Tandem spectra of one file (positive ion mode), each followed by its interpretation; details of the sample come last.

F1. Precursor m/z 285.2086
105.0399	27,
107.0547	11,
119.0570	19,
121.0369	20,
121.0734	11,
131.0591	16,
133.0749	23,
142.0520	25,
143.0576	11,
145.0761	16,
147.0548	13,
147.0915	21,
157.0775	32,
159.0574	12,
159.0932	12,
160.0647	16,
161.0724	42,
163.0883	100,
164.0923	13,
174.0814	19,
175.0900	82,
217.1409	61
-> Small ions: 147.0915 C9H11N2+, 145.0761 C9H9N2+. Formula: undetermined. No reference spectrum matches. Retention time: 6.6 min.

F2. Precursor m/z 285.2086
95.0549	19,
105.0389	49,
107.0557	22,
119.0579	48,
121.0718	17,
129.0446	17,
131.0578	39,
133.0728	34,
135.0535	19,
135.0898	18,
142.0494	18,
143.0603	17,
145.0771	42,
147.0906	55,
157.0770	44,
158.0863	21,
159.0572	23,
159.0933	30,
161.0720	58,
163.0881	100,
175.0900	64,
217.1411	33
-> Small ions: 143.0603 C9H7N2+, 129.0446 C8H5N2+. Formula: undetermined. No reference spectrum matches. Retention time: 6.7 min.

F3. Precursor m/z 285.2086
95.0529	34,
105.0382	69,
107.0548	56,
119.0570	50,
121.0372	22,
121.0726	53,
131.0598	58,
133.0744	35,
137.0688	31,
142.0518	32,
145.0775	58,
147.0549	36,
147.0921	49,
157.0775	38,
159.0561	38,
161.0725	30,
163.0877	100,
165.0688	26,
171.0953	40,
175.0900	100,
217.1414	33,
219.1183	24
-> Small ions: 147.0921 C9H11N2+. Formula: undetermined. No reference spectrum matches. Retention time: 6.7 min.

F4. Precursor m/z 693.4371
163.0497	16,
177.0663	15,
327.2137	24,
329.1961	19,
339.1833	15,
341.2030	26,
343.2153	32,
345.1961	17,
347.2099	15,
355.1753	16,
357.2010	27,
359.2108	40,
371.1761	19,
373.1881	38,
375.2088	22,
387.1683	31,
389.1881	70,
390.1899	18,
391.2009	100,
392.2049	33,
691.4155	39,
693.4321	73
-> Ion formula probably C42H61O8+. This scan alone may not settle the call. Much of the strong signal is not assigned to this ion. Retention time: 6.9 min.

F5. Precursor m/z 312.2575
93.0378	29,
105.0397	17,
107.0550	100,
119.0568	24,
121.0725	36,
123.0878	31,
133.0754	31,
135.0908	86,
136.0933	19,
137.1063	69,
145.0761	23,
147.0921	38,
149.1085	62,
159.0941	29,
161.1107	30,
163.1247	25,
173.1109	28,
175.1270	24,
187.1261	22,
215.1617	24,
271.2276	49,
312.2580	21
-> Formula: undetermined. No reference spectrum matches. Retention time: 7.1 min.

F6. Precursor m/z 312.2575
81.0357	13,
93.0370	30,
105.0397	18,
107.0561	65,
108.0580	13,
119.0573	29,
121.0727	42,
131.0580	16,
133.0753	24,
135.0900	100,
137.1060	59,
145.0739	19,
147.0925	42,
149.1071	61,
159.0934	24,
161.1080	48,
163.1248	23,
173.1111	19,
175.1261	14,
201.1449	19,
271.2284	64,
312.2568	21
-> Formula: undetermined. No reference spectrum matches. Retention time: 7.1 min.

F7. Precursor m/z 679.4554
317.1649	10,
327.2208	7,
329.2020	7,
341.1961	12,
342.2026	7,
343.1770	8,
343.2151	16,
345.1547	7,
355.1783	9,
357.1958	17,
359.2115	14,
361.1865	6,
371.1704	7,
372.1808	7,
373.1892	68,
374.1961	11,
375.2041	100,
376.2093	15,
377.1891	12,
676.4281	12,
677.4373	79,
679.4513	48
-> Tentative formulas, best first: C37H63N2O9+, score 0.10. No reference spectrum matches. Retention time: 7.2 min.

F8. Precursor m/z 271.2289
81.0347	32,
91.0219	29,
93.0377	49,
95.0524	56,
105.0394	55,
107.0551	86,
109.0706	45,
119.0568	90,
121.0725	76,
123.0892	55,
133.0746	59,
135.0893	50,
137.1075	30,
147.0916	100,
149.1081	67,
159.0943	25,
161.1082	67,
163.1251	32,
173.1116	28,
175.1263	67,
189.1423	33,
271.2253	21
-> Formula: undetermined. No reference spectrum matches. Retention time: 7.3 min.

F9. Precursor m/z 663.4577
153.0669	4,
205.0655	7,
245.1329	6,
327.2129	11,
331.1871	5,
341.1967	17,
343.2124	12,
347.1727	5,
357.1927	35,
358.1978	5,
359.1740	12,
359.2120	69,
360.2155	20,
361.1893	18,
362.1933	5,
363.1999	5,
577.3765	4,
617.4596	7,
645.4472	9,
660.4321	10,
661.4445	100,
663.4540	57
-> Tentative formulas, best first: C37H63N2O8+, score 0.39. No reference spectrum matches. Retention time: 7.4 min.

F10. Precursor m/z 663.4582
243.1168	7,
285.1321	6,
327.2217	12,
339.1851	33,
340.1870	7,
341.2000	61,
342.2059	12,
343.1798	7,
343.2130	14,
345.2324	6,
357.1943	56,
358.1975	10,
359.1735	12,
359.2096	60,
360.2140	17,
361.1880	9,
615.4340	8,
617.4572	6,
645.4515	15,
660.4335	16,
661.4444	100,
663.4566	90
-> Tentative formulas, best first: C37H63N2O8+, score 0.72. If right, neutral C37H62N2O8, [M+H]+. If C37H63N2O8+: peaks explained: 345.2324 C24H29N2+, 343.1798 C23H23N2O+, 341.2000 C24H25N2+, 339.1851 C24H23N2+, 243.1168 C19H15+. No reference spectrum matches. Retention time: 7.6 min.

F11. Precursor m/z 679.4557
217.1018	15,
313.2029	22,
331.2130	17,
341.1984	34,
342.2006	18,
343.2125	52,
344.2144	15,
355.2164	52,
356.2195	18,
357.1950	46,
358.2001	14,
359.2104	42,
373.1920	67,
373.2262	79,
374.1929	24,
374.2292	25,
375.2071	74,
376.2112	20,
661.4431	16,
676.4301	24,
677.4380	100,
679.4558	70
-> Neutral losses: H2O to 661.4431. Tentative formulas, best first: C37H63N2O9+, score 0.16. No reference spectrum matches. Retention time: 7.7 min.

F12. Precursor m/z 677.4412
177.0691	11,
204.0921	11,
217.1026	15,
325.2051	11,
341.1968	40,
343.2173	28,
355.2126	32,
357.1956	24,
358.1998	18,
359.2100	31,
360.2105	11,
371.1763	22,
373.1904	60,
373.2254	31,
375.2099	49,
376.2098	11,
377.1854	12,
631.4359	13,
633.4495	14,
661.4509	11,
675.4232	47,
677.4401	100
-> Neutral losses: CO2 to 633.4495, CH2O2 to 631.4359. Formula: undetermined. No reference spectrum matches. Retention time: 7.7 min.

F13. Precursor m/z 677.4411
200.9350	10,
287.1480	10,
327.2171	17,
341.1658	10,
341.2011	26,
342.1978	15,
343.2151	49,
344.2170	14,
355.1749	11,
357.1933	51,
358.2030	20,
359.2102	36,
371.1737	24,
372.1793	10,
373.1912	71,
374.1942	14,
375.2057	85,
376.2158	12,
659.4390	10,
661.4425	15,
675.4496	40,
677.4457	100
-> Formula: undetermined. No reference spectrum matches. Retention time: 7.8 min.

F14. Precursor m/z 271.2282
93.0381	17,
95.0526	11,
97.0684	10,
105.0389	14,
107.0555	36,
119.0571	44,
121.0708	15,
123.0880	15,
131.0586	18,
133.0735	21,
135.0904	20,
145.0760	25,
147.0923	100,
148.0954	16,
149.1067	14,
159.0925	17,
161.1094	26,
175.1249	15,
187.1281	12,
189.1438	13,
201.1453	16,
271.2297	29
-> Formula: undetermined. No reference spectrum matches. Retention time: 8.5 min.

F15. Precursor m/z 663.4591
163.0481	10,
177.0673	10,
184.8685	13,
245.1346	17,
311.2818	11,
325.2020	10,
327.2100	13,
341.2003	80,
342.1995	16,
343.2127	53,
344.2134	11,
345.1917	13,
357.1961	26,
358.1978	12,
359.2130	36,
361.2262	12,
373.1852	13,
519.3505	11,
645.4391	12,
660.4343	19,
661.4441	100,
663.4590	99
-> Tentative formulas, best first: C37H63N2O8+, score 0.51. If C37H63N2O8+: peaks explained: 373.1852 C18H29O8+, 361.2262 C24H29N2O+, 359.2130 C24H27N2O+, 357.1961 C24H25N2O+, 345.1917 C17H29O7+, 343.2127 C18H31O6+, 341.2003 C24H25N2+, 327.2100 C25H27+, 325.2020 C18H29O5+. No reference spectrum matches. Retention time: 8.6 min.

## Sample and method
Acquired on: maXis
This injection: run type: standard; method: C18 reverse phase, ESI positive, maXis; material: cembrane diterpene reference compounds; extract: dichloromethane-methanol (1:1)
Title: Sarcophyton coral samples from Palau
Keywords: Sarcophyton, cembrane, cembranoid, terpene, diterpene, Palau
